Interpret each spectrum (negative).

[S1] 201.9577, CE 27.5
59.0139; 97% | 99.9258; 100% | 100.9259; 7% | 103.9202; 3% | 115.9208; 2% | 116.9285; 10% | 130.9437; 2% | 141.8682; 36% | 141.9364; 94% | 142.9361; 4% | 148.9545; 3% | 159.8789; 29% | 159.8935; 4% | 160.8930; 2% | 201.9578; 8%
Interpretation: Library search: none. No formula scored well. Losses from the precursor: C2H4O2 to 141.9364.

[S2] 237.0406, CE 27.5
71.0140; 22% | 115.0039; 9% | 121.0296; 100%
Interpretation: Tentatively 2-(benzoyloxy)butanedioic acid, O=C(O)CC(OC(=O)c1ccccc1)C(=O)O (C11H10O6, [M-H]-). Likely class: Benzene and substituted derivatives.
Chance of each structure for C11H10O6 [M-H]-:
  2-(benzoyloxy)butanedioic acid, O=C(O)CC(OC(=O)c1ccccc1)C(=O)O 70%
  something else 30%
Peaks:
  71.0140 = C3H3O2-
  115.0039 = C4H3O4-
  121.0296 = C7H5O2-

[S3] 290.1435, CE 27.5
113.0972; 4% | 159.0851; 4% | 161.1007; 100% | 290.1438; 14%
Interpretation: C13H24NO4S-; most likely C13H25NO4S as [M-H]-. No structure assigned.
Chance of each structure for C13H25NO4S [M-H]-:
  2-acetamido-3-octylsulfinylpropanoic acid, CCCCCCCCS(=O)CC(NC(C)=O)C(=O)O 43%
  2-acetamido-3-(2-ethylhexylsulfinyl)propanoic acid, CCCCC(CC)CS(=O)CC(NC(C)=O)C(=O)O 17%
  something else 40%
Peaks:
  161.1007 = C8H17OS-
  290.1438 = precursor

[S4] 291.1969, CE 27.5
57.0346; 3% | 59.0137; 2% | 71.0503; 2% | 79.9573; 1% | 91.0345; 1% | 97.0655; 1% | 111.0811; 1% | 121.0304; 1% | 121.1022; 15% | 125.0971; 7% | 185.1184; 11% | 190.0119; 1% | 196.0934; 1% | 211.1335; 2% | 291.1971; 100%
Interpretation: Likely the lipid FA 18:4;O (C18H28O3, [M-H]-).
Peaks:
  57.0346 = C3H5O-
  59.0137 = C2H3O2-
  71.0503 = C4H7O-
  97.0655 = C6H9O-
  111.0811 = C7H11O-
  121.1022 = C9H13-
  125.0971 = C8H13O-
  185.1184 = C10H17O3-
  211.1335 = C12H19O3-
  291.1971 = precursor

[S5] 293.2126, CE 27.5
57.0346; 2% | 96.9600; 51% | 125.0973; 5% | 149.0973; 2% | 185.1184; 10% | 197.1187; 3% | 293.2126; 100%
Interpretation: Composition C18H29O3-; not identified further.

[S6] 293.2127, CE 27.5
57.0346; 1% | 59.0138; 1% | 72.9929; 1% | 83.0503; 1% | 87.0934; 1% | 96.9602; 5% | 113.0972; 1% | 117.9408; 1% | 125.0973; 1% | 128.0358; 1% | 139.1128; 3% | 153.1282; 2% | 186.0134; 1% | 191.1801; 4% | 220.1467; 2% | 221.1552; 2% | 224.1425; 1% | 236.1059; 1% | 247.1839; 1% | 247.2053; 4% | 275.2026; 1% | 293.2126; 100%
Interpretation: Composition C18H29O3-; not identified further.
Peaks:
  57.0346 = C3H5O-
  59.0138 = C2H3O2-
  72.9929 = C2HO3-
  83.0503 = C5H7O-
  113.0972 = C7H13O-
  125.0973 = C8H13O-
  139.1128 = C9H15O-
  153.1282 = C10H17O-
  191.1801 = C14H23-
  220.1467 = C14H20O2-•
  221.1552 = C14H21O2-
  293.2126 = precursor

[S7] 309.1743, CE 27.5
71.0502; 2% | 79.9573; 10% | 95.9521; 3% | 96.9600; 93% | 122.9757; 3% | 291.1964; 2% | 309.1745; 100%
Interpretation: [M-H]- of C14H30O5S; probably C12-ae1s (tentative), CCCCCCCCCCCCOCCOS(=O)(=O)O or a near isomer.
Chance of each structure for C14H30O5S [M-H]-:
  C12-ae1s (tentative), CCCCCCCCCCCCOCCOS(=O)(=O)O 81%
  something else 19%
Peaks:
  96.9600 = HO4S-
  309.1745 = precursor

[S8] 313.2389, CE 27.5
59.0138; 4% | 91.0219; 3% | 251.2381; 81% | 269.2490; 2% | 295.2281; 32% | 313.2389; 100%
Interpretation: Tentatively the lipid FA 18:1;O2 (C18H34O4, [M-H]-).
Peaks:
  59.0138 = C2H3O2-
  251.2381 = C17H31O-
  295.2281 = C18H31O3-
  313.2389 = precursor

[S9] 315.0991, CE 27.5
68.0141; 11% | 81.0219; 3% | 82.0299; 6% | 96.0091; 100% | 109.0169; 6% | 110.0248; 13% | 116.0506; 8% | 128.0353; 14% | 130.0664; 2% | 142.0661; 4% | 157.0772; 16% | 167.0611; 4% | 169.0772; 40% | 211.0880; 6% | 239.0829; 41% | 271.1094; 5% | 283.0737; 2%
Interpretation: Best ion formula, uncertain: C16H15N2O5-.
Peaks:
  68.0141 = C3H2NO-
  82.0299 = C4H4NO-
  96.0091 = C4H2NO2-
  110.0248 = C5H4NO2-
  116.0506 = C8H6N-
  128.0353 = C5H6NO3-
  142.0661 = C10H8N-
  157.0772 = C10H9N2-
  169.0772 = C11H9N2-
  211.0880 = C13H11N2O-
  239.0829 = C14H11N2O2-
  271.1094 = C15H15N2O3-

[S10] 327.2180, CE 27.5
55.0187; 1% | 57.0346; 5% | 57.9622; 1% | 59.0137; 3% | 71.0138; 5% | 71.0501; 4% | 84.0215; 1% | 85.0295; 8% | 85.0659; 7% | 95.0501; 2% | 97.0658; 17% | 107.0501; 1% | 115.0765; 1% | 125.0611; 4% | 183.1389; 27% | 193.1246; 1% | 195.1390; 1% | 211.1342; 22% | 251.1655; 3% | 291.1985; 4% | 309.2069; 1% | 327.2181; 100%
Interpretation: C18H31O5-; most likely C18H32O5 as [M-H]-. No structure assigned.
Peaks:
  57.0346 = C3H5O-
  59.0137 = C2H3O2-
  71.0138 = C3H3O2-
  71.0501 = C4H7O-
  85.0295 = C4H5O2-
  85.0659 = C5H9O-
  95.0501 = C6H7O-
  97.0658 = C6H9O-
  115.0765 = C6H11O2-
  125.0611 = C7H9O2-
  183.1389 = C11H19O2-
  195.1390 = C12H19O2-
  211.1342 = C12H19O3-
  251.1655 = C15H23O3-
  309.2069 = C18H29O4-
  327.2181 = precursor

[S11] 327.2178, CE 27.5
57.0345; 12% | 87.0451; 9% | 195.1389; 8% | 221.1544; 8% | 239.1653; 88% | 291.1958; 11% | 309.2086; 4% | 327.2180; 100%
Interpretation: Tentatively the lipid FA 18:2;O3 (C18H32O5, [M-H]-).
Peaks:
  57.0345 = C3H5O-
  87.0451 = C4H7O2-
  195.1389 = C12H19O2-
  221.1544 = C14H21O2-
  239.1653 = C14H23O3-
  291.1958 = C18H27O3-
  327.2180 = precursor

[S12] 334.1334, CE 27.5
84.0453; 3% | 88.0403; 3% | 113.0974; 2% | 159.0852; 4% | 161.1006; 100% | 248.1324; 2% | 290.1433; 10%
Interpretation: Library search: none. Formula candidates: C14H24NO6S-, score 0.85. Top candidate: [M-H]- of C14H25NO6S. If C14H24NO6S-: peaks explained: 290.1433 C13H24NO4S-, 161.1006 C8H17OS-, 159.0852 C8H15OS-. Losses from the precursor: CO2 to 290.1433.

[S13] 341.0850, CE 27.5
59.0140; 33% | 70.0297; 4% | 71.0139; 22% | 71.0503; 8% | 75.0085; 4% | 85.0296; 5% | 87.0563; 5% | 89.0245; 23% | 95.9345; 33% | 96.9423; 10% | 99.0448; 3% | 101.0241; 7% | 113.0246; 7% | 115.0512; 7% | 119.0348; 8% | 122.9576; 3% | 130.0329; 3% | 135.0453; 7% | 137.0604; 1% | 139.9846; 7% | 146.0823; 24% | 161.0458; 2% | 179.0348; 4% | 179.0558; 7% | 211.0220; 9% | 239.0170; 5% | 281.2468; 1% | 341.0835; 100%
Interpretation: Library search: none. Formula candidates: C11H21N2O6S2-, score 0.30. Small ions: 146.0823 C6H12NO3-, 119.0348 C4H7O4-, 115.0512 C4H7N2O2-, 113.0246 C5H5O3-, 101.0241 C4H5O3-, 99.0448 C5H7O2-, 89.0245 C3H5O3-, 87.0563 C3H7N2O-, 85.0296 C4H5O2-, 75.0085 C2H3O3-, 71.0503 C4H7O-, 71.0139 C3H3O2-, 70.0297 C3H4NO-, 59.0140 C2H3O2-. Possible markers: 113.0246 (hexuronic acid or hexose fragment), 89.0245 (lactate).

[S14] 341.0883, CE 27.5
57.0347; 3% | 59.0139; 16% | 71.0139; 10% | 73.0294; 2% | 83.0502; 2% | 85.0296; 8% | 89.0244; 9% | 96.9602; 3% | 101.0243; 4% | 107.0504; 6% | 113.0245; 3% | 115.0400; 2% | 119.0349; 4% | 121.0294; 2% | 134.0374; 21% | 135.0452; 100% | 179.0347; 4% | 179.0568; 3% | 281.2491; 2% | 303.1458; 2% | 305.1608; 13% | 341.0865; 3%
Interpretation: [M-H]- of C15H18O9; probably Caffeic acid 3-glucoside, O=C(O)C=Cc1ccc(O)c(OC2OC(CO)C(O)C(O)C2O)c1 or a near isomer.
Chance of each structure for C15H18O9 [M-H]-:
  Glucocaffeic acid, O=C(O)C=Cc1ccc(OC2OC(CO)C(O)C(O)C2O)c(O)c1 10%
  Caffeic acid hexoside, O=C(C=Cc1ccc(O)c(O)c1)OC1OC(CO)C(O)C(O)C1O 10%
  Caffeic acid 3-glucoside, O=C(O)C=Cc1ccc(O)c(OC2OC(CO)C(O)C(O)C2O)c1 6%
  something else 74%
Peaks:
  59.0139 = C2H3O2-
  71.0139 = C3H3O2-
  85.0296 = C4H5O2-
  89.0244 = C3H5O3-
  107.0504 = C7H7O-
  134.0374 = C8H6O2-•
  135.0452 = C8H7O2-
  179.0347 = C9H7O4-
  341.0865 = precursor

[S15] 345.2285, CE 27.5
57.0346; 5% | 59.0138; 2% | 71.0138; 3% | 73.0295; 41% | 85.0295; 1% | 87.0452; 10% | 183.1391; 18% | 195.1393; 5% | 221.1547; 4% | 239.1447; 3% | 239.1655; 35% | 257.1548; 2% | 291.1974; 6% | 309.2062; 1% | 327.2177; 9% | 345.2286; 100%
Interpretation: Tentatively the lipid FA 18:1;O4 (C18H34O6, [M-H]-).
Peaks:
  57.0346 = C3H5O-
  59.0138 = C2H3O2-
  71.0138 = C3H3O2-
  73.0295 = C3H5O2-
  87.0452 = C4H7O2-
  183.1391 = C11H19O2-
  195.1393 = C12H19O2-
  239.1655 = C14H23O3-
  257.1548 = C17H21O2-
  291.1974 = C18H27O3-
  327.2177 = C18H31O5-
  345.2286 = precursor

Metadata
Source given for the study: Glycine max
Acquired on: Q Exactive
Dataset: Reference metabolome of Glycine max, several tissues, redundant spectra removed
